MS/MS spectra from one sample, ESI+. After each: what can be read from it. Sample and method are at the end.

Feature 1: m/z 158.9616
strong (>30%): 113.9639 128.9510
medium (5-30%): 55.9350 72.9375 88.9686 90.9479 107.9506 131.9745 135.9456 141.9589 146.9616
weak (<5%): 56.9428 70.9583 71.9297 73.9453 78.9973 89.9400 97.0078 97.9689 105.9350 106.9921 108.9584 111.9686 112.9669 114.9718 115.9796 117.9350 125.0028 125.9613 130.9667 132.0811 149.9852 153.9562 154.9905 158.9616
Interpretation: Reads as inorganic or metal-containing ion. Retention time: 0.9 min.

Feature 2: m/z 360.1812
strong (>30%): 105.0337 [C7H5O+] 163.0756 [C10H11O2+]
medium (5-30%): 164.0791
weak (<5%): 61.9185 91.8906 102.8476 106.0370 142.0340 145.9023 153.1492
Interpretation: [M+NH4]+ of C20H22O5; best candidate, uncertain: Di(propylene glycol) dibenzoate, CC(COCC(C)OC(=O)c1ccccc1)OC(=O)c1ccccc1. Retention time: 0.9 min.
Chance of each structure for C20H22O5 [M+NH4]+: Di(propylene glycol) dibenzoate, CC(COCC(C)OC(=O)c1ccccc1)OC(=O)c1ccccc1 (0.63); 2-(2-benzoyloxypropoxy)propyl benzoate, CC(COC(=O)c1ccccc1)OCC(C)OC(=O)c1ccccc1 (0.14); 2-(1-benzoyloxypropan-2-yloxy)propyl benzoate, CC(COC(=O)c1ccccc1)OC(C)COC(=O)c1ccccc1 (0.06); 3-(3-benzoyloxypropoxy)propyl benzoate, O=C(OCCCOCCCOC(=O)c1ccccc1)c1ccccc1 (0.04); not listed (0.13)

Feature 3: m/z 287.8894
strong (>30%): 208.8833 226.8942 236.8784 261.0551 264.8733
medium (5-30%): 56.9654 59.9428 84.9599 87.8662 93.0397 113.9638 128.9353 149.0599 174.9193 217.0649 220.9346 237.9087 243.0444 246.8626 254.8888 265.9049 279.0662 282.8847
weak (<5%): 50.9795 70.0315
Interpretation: Reads as inorganic or metal-containing ion. Retention time: 0.9 min.

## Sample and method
Source: Mus musculus
Acquired on: Q Exactive
Preparation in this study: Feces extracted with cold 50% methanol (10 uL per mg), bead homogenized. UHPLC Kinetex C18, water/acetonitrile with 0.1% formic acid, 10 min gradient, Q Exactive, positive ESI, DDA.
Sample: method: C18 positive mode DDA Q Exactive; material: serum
Title: Maternal Infant Mouse Antibiotics
